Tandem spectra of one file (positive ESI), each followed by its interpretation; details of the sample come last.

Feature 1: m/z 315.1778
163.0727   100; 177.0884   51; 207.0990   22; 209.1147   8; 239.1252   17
Ion formula probably C12H23N6O4+. This ion alone may not settle the call. Estimated probability 0.77. RT 3.9 min.
Annotated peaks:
m/z 239.1252 C9H15N6O2+
m/z 209.1147 C8H13N6O+
m/z 163.0727 C6H7N6+

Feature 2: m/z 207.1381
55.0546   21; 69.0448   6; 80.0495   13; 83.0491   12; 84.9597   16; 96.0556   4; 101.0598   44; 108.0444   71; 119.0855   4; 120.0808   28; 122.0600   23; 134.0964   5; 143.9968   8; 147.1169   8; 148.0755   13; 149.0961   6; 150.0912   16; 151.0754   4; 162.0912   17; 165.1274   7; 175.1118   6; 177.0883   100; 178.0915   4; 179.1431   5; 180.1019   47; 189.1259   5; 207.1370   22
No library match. Formula: undetermined. By mass alone: 165.1274 C11H17O+, 150.0912 C9H12NO+, 149.0961 C10H13O+, 147.1169 C11H15+, 101.0598 C5H9O2+, 83.0491 C5H7O+, 55.0546 C4H7+. RT 3.9 min.

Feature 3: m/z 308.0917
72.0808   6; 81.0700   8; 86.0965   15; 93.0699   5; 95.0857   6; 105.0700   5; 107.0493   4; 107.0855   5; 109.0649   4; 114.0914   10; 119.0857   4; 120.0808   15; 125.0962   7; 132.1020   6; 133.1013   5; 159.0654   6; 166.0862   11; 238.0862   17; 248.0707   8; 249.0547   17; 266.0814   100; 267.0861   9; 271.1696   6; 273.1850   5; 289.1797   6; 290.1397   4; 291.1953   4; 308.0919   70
Likely formula C18H13NO4 ([M+H]+, ion C18H14NO4+). Estimated probability 0.82. RT 3.9 min.
Annotated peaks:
m/z 308.0919 precursor
m/z 266.0814 C16H12NO3+
m/z 249.0547 C16H9O3+
m/z 248.0707 C16H10NO2+
m/z 238.0862 C15H12NO2+
m/z 107.0493 C7H7O+
m/z 105.0700 C8H9+

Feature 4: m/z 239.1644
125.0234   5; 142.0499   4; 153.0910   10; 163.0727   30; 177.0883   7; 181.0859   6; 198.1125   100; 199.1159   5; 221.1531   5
Ion formula probably C14H23O3+. Some main peaks are unassigned, so the spectrum may be mixed. RT 3.9 min.

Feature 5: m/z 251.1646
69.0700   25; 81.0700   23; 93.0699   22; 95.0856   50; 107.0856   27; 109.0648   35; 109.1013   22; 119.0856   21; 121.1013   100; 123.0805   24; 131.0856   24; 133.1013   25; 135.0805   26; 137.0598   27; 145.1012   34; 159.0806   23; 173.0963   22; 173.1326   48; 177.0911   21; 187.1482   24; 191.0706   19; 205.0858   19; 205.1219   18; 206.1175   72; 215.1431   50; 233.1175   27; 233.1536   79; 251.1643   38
Likely formula C15H22O3 ([M+H]+, ion C15H23O3+). Estimated probability 0.77. RT 3.9 min.
Annotated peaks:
m/z 251.1643 precursor
m/z 233.1536 C15H21O2+
m/z 215.1431 C15H19O+
m/z 205.1219 C13H17O2+
m/z 187.1482 C14H19+
m/z 177.0911 C11H13O2+
m/z 173.1326 C13H17+
m/z 173.0963 C12H13O+
m/z 145.1012 C11H13+
m/z 137.0598 C8H9O2+
m/z 135.0805 C9H11O+
m/z 133.1013 C10H13+
m/z 131.0856 C10H11+
m/z 123.0805 C8H11O+
m/z 121.1013 C9H13+
m/z 119.0856 C9H11+
m/z 109.1013 C8H13+
m/z 109.0648 C7H9O+
m/z 107.0856 C8H11+
m/z 95.0856 C7H11+
m/z 93.0699 C7H9+
m/z 81.0700 C6H9+
m/z 69.0700 C5H9+

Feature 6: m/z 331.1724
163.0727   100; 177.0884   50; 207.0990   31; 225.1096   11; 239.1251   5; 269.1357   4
Ion formula probably C12H23N6O5+. Estimated probability 0.78. RT 3.8 min.
Structure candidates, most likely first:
COCN(COC)c1nc(NC=O)nc(N(COC)COC)n1 as [M+H]+ 8%
COCN(CO)c1nc(N(CO)COC)nc(N(CO)COC)n1 as [M+H-H2O]+ 6%
COCN(CO)c1nc(N(CO)CO)nc(N(COC)COC)n1 as [M+H-H2O]+ 3%
none of these 83%
Annotated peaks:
m/z 269.1357 C10H17N6O3+
m/z 239.1251 C9H15N6O2+
m/z 225.1096 C8H13N6O2+
m/z 177.0884 C7H9N6+
m/z 163.0727 C6H7N6+

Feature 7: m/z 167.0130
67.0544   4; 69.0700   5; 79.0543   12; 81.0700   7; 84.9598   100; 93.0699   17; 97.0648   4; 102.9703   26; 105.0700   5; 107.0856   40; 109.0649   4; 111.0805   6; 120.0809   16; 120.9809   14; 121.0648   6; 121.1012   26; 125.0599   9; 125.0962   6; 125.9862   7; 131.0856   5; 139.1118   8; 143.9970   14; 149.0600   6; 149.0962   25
Likely inorganic or metal-containing ion. This scan alone may not settle the call. Estimated probability 0.78. RT 3.9 min.

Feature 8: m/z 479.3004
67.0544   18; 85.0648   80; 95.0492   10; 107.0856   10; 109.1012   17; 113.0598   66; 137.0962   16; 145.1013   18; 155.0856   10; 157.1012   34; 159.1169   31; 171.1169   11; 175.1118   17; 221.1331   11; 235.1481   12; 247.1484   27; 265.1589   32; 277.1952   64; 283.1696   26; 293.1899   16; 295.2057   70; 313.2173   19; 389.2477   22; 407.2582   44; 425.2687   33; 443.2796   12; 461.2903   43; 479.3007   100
Likely formula C27H42O7 ([M+H]+, ion C27H43O7+). Class: Steroids and steroid derivatives. Estimated probability 0.86. RT 3.9 min.
Annotated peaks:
m/z 479.3007 precursor
m/z 461.2903 C27H41O6+
m/z 443.2796 C27H39O5+
m/z 425.2687 C27H37O4+
m/z 407.2582 C27H35O3+
m/z 389.2477 C27H33O2+
m/z 313.2173 C21H29O2+
m/z 247.1484 C19H19+
m/z 235.1481 C18H19+
m/z 221.1331 C17H17+
m/z 175.1118 C12H15O+
m/z 171.1169 C13H15+
m/z 159.1169 C12H15+
m/z 157.1012 C12H13+
m/z 155.0856 C12H11+
m/z 145.1013 C11H13+
m/z 137.0962 C9H13O+
m/z 113.0598 C6H9O2+
m/z 109.1012 C8H13+
m/z 107.0856 C8H11+
m/z 95.0492 C6H7O+
m/z 85.0648 C5H9O+
m/z 67.0544 C5H7+

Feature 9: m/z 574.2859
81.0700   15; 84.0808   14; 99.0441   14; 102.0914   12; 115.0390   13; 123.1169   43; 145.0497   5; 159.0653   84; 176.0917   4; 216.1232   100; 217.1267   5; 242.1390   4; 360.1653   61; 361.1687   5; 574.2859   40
Ion formula probably C27H44NO12+. Estimated probability 0.78. RT 4.0 min.
Annotated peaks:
m/z 574.2859 precursor
m/z 360.1653 C16H26NO8+
m/z 242.1390 C12H20NO4+
m/z 216.1232 C10H18NO4+
m/z 176.0917 C7H14NO4+
m/z 159.0653 C7H11O4+
m/z 145.0497 C6H9O4+
m/z 123.1169 C9H15+
m/z 115.0390 C5H7O3+
m/z 102.0914 C5H12NO+
m/z 99.0441 C5H7O2+
m/z 84.0808 C5H10N+
m/z 81.0700 C6H9+

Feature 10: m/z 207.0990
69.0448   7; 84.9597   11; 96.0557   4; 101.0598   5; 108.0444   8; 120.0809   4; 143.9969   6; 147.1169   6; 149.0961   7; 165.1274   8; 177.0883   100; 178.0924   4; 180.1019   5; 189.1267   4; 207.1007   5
Ion formula probably C10H16NaO3+. This scan alone may not settle the call. Estimated probability 0.79. RT 3.8 min.
Annotated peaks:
m/z 207.1007 precursor
m/z 177.0883 C9H14NaO2+
m/z 149.0961 C10H13O+
m/z 101.0598 C5H9O2+

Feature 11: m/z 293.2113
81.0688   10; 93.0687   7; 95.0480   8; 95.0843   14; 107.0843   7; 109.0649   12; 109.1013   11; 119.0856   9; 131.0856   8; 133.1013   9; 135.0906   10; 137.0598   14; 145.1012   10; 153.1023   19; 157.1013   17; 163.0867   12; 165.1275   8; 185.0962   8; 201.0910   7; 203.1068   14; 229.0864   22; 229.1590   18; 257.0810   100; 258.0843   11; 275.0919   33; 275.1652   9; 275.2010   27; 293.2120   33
Ion formula C18H29O3+; adduct and structure open. Some main peaks are unassigned, so the spectrum may be mixed. RT 4.0 min.

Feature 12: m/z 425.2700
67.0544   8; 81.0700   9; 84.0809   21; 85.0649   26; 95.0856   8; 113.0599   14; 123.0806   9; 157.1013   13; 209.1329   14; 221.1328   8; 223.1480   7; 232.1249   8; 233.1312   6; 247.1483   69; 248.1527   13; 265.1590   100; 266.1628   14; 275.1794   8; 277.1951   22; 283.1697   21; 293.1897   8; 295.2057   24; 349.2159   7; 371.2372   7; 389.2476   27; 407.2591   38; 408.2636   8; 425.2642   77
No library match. Formula: undetermined. Neutral losses: H2O to 407.2591. By mass alone: 157.1013 C12H13+, 123.0806 C8H11O+, 113.0599 C6H9O2+, 95.0856 C7H11+, 85.0649 C5H9O+, 84.0809 C5H10N+, 81.0700 C6H9+, 67.0544 C5H7+. Possible markers: 84.0809 (lysine or pipecolate immonium). RT 3.9 min.

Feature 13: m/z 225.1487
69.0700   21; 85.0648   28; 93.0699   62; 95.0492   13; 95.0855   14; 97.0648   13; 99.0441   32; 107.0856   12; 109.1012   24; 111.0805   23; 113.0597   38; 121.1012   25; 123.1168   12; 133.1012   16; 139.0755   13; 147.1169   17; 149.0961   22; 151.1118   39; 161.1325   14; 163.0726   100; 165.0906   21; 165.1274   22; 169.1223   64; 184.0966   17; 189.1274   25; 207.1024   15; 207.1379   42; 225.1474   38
Ion formula C13H21O3+; adduct and structure open. Estimated probability 1.00. RT 3.8 min.
Annotated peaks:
m/z 225.1474 precursor
m/z 207.1379 C13H19O2+
m/z 189.1274 C13H17O+
m/z 169.1223 C10H17O2+
m/z 165.1274 C11H17O+
m/z 165.0906 C10H13O2+
m/z 161.1325 C12H17+
m/z 151.1118 C10H15O+
m/z 149.0961 C10H13O+
m/z 147.1169 C11H15+
m/z 139.0755 C8H11O2+
m/z 133.1012 C10H13+
m/z 123.1168 C9H15+
m/z 121.1012 C9H13+
m/z 113.0597 C6H9O2+
m/z 111.0805 C7H11O+
m/z 109.1012 C8H13+
m/z 107.0856 C8H11+
m/z 99.0441 C5H7O2+
m/z 97.0648 C6H9O+
m/z 95.0855 C7H11+
m/z 95.0492 C6H7O+
m/z 93.0699 C7H9+
m/z 85.0648 C5H9O+
m/z 69.0700 C5H9+

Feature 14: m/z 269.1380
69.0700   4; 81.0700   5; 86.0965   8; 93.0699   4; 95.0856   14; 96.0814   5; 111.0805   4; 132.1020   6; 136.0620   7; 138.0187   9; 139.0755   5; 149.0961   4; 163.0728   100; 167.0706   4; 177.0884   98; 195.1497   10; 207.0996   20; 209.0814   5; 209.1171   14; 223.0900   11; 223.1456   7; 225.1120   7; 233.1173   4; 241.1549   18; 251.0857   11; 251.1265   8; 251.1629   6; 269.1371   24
Ion formula C14H21O5+; adduct and structure open. This scan alone may not settle the call. Some main peaks are unassigned, so the spectrum may be mixed. RT 4.0 min.

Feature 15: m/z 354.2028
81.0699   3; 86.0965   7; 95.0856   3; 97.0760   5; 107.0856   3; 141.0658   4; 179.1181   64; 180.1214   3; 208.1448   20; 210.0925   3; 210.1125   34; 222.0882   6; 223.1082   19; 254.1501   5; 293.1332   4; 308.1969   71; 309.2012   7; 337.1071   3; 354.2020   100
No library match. Ranked ion formulas (unconfirmed): C17H28N3O5+, score 0.83. If right, neutral C17H27N3O5, [M+H]+. Assuming C17H28N3O5+: fragments: 308.1969 C16H26N3O3+, 254.1501 C12H20N3O3+, 223.1082 C11H15N2O3+, 222.0882 C10H12N3O3+, 210.1125 C11H16NO3+, 208.1448 C11H18N3O+, 179.1181 C10H15N2O+, 141.0658 C6H9N2O2+, 107.0856 C8H11+, 97.0760 C5H9N2+, 95.0856 C7H11+, 86.0965 C5H12N+, 81.0699 C6H9+. Neutral losses: CH2O2 to 308.1969, C6H10O4 to 208.1448. RT 4.0 min.

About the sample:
Sample origin: Alternaria
Mass spectrometer: Q Exactive
Study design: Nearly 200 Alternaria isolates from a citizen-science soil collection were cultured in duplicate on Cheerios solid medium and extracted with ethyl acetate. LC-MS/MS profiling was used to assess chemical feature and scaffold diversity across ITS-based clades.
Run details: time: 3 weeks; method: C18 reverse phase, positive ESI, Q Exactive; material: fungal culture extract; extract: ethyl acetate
Title: Chemical and Genetic Fungal Diversity
Repository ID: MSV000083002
